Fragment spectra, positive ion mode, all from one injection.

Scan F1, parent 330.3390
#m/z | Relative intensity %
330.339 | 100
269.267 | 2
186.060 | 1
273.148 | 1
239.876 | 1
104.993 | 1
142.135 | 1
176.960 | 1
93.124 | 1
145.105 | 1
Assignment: Tentative composition C20H44NO2+. A better scan would help confirm this. RT 3.7 min.

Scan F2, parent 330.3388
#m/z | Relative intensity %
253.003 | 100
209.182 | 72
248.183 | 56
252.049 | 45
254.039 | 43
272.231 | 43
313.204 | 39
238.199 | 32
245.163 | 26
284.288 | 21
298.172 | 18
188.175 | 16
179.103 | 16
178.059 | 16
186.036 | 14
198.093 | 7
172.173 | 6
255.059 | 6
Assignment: Tentative composition C20H44NO2+. Much of the strong signal is not assigned to this ion. RT 3.4 min.

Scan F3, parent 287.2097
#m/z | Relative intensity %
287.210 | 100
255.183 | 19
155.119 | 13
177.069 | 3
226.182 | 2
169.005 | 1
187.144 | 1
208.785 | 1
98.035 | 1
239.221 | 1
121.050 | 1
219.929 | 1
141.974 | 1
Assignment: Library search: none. Tentative formulas, best first: C13H27N4O3+ (score 0.21, explains 57%). Precursor loses CH4O to 255.183. Fragments with one fitting formula: 155.119 C8H15N2O+. RT 2.8 min.

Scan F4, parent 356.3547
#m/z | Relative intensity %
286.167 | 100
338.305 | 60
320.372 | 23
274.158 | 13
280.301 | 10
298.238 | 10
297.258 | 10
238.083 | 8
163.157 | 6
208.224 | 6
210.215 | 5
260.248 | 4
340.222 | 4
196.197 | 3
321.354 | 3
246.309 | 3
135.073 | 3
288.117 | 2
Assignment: Tentative composition C22H46NO2+. Much of the strong signal is not assigned to this ion. RT 3.4 min.

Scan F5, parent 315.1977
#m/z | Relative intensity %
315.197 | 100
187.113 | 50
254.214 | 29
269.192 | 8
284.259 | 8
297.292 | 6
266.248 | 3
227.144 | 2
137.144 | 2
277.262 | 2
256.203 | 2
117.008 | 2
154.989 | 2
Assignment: Tentative composition C20H27O3+. A better scan would help confirm this. RT 3.8 min.
Annotated peaks: 187.113 C13H15O+ | 269.192 C19H25O+ | 315.197 C20H27O3+ precursor
Ranked candidates for C20H26O3 [M+H]+: CC(C)c1ccc2c(c1)C(=O)CC1C(C)(C(=O)O)CCCC21C 0.10 | none of these 0.90

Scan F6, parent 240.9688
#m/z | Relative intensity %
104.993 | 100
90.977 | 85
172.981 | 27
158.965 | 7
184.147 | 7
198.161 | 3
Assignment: Reads as salt cluster ion (C4H5O6Na4+). RT 2.7 min.

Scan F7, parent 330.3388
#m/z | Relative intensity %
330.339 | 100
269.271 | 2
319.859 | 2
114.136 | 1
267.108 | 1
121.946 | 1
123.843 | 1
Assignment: Tentative composition C20H44NO2+. RT 3.4 min.

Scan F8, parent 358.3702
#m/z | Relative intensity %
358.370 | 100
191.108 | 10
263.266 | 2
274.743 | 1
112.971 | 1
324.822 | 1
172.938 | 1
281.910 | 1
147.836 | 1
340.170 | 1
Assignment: Tentative composition C22H48NO2+. RT 3.9 min.

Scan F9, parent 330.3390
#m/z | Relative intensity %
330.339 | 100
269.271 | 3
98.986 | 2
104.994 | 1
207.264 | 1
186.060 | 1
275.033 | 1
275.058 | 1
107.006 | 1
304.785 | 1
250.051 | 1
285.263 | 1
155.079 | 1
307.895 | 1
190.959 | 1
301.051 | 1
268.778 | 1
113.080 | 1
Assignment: Tentative composition C20H44NO2+. A better scan would help confirm this. RT 3.9 min.

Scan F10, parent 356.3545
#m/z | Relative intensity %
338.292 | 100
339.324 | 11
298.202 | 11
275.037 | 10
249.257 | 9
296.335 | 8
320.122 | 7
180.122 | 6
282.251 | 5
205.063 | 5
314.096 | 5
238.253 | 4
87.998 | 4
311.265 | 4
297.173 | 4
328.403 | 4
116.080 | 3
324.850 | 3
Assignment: Tentative composition C22H46NO2+. Much of the strong signal is not assigned to this ion. RT 3.1 min.

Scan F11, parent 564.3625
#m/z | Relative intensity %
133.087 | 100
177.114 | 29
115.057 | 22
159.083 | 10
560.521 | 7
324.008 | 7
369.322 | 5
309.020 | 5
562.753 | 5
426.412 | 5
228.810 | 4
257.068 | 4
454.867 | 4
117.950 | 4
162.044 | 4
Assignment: Likely dodecaethylene glycol, OCCOCCOCCOCCOCCOCCOCCOCCOCCOCCOCCOCCO (C24H50O13, [M+NH4]+). Likely class: Organooxygen compounds. RT 2.6 min.
Annotated peaks: 133.087 C6H13O3+ | 177.114 C8H17O4+ | 257.068 C11H13O7+
Ranked candidates for C24H50O13 [M+NH4]+: dodecaethylene glycol, OCCOCCOCCOCCOCCOCCOCCOCCOCCOCCOCCOCCO 0.72 | none of these 0.28

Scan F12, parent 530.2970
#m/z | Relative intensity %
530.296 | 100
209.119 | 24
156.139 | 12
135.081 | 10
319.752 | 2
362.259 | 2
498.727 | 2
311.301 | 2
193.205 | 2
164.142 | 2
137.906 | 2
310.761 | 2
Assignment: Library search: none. Formula: undetermined. Fragments with one fitting formula: 156.139 C9H18NO+, 135.081 C9H11O+. RT 3.3 min.

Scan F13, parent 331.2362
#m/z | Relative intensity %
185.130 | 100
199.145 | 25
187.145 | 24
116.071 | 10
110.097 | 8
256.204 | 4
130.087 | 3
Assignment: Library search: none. Tentative formulas, best first: C15H31N4O4+ (score 0.54, explains 97%). Top candidate: [M+H]+ of C15H30N4O4. Assuming C15H31N4O4+: fragments: 256.204 C13H26N3O2+, 199.145 C10H19N2O2+, 187.145 C9H19N2O2+, 185.130 C9H17N2O2+, 116.071 C5H10NO2+, 110.097 C7H12N+. RT 2.8 min.

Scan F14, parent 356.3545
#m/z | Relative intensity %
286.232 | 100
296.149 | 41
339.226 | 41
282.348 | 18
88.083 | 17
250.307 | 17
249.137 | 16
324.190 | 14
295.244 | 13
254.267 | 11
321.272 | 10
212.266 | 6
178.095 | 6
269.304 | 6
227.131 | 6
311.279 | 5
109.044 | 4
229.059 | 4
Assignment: Tentative composition C22H46NO2+. Much of the strong signal is not assigned to this ion. RT 3.3 min.

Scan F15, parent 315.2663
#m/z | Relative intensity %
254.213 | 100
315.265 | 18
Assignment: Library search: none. Tentative formulas, best first: C17H35N2O3+ (score 0.54, explains 54%). Top candidate: [M+H]+ of C17H34N2O3. RT 3.2 min.

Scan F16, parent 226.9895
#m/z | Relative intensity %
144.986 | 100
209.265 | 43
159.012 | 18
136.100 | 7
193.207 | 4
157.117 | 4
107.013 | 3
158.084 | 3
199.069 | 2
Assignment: Reads as salt cluster ion (C4H7O5Na4+). A better scan would help confirm this. RT 2.8 min.

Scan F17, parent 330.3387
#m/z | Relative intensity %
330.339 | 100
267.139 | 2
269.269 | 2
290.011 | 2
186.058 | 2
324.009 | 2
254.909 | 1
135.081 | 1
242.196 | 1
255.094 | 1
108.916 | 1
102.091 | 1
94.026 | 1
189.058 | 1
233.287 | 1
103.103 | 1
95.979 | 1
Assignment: Tentative composition C20H44NO2+. A better scan would help confirm this. RT 3.1 min.

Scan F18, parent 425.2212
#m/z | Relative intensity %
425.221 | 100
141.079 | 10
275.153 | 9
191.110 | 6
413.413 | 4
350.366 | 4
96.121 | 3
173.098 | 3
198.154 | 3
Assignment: Tentative composition C23H29N4O4+. A better scan would help confirm this. RT 3.2 min.
Annotated peaks: 141.079 C5H9N4O+ | 173.098 C12H13O+ | 275.153 C16H21NO3+• | 425.221 C23H29N4O4+ precursor

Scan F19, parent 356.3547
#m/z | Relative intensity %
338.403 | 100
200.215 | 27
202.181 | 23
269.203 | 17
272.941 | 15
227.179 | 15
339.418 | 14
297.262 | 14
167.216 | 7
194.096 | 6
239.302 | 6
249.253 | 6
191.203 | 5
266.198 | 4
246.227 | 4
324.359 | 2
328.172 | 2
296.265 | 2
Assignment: Tentative composition C22H46NO2+. Much of the strong signal is not assigned to this ion. RT 3.8 min.

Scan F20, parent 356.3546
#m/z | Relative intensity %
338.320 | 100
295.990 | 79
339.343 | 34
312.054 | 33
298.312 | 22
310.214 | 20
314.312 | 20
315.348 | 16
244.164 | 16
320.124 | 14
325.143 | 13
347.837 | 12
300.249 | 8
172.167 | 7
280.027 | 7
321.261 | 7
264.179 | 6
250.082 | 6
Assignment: Tentative composition C22H46NO2+. Much of the strong signal is not assigned to this ion. RT 4.0 min.

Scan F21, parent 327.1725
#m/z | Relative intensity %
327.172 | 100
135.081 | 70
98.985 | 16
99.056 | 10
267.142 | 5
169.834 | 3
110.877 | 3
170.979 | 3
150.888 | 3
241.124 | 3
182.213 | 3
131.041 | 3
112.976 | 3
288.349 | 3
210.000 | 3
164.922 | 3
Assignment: Ion C19H23N2O3+, likely [M+H]+ of C19H22N2O3; structure open. A better scan would help confirm this. RT 3.1 min.
Annotated peaks: 99.056 C4H7N2O+ | 135.081 C9H11O+ | 241.124 C16H17O2+ | 327.172 C19H23N2O3+ precursor

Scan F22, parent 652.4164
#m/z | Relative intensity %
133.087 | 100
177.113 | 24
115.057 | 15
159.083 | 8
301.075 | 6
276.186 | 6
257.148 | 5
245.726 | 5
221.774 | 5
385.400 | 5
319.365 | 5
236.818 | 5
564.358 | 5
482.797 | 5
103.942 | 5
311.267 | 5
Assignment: Likely HO-PEG14-OH, OCCOCCOCCOCCOCCOCCOCCOCCOCCOCCOCCOCCOCCOCCO (C28H58O15, [M+NH4]+). A better scan would help confirm this. RT 2.6 min.
Annotated peaks: 133.087 C6H13O3+ | 177.113 C8H17O4+
Ranked candidates for C28H58O15 [M+NH4]+: HO-PEG14-OH, OCCOCCOCCOCCOCCOCCOCCOCCOCCOCCOCCOCCOCCOCCO 0.72 | none of these 0.28

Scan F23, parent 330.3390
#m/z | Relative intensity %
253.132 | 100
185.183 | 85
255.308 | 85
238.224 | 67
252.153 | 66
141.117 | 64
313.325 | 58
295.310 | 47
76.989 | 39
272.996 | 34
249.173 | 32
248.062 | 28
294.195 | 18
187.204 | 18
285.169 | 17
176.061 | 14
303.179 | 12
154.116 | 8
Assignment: Tentative composition C20H44NO2+. A better scan would help confirm this. Much of the strong signal is not assigned to this ion. RT 3.9 min.

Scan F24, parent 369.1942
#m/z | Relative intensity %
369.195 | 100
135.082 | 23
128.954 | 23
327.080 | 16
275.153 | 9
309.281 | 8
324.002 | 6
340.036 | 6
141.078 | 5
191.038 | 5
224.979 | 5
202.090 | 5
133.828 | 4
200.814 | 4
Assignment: Tentative composition C20H25N4O3+. Another ion of the same compound would help confirm this. RT 3.0 min.

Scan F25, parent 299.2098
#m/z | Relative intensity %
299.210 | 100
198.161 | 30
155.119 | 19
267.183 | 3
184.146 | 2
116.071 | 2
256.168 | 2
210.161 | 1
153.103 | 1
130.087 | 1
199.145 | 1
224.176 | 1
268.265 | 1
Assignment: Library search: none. Tentative formulas, best first: C14H27N4O3+ (score 0.50, explains 92%). Top candidate: [M+H]+ of C14H26N4O3. Assuming C14H27N4O3+: fragment formulas: 267.183 C13H23N4O2+, 256.168 C12H22N3O3+, 210.161 C11H20N3O+, 198.161 C10H20N3O+, 184.146 C9H18N3O+, 155.119 C8H15N2O+, 153.103 C8H13N2O+, 116.071 C5H10NO2+. RT 2.7 min.

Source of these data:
Sample origin: Homo sapiens
MS platform: LTQ Orbitrap Velos
This injection: treatment: viral protein E plasmid; time: 48 h; strain: HEK293T; material: cells
Data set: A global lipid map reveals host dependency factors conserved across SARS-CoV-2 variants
